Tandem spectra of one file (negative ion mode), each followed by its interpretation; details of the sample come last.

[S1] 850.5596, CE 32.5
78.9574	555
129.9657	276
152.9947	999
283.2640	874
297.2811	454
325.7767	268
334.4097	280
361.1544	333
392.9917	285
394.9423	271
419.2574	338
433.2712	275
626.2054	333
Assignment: Tentative composition C47H81NO10P-. Elutes at 187 s.

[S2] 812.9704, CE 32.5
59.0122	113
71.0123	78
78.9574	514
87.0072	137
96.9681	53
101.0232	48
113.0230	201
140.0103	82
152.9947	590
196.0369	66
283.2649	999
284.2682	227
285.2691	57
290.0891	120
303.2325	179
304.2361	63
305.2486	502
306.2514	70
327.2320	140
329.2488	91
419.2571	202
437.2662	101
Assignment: Reads as multiply charged ion. This ion alone may not settle the call. The spectrum may be mixed. Elutes at 189 s.

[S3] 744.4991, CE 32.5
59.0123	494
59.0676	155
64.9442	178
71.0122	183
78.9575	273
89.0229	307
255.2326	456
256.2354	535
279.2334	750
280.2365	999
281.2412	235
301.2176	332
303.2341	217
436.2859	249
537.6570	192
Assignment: Tentative composition C43H71NO7P-. This ion alone may not settle the call. Some main peaks are unassigned, so the spectrum may be mixed. Elutes at 191 s.

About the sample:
Organism or sample type: Homo sapiens
MS platform: Thermo Q Exactive Orbitrap
Extract: methanol
Clinical group: maple syrup urine disease
Method: reversed-phase C18, negative mode
Material: whole blood
Run details: disease state: MSUD; sample source: Whole blood
Dataset: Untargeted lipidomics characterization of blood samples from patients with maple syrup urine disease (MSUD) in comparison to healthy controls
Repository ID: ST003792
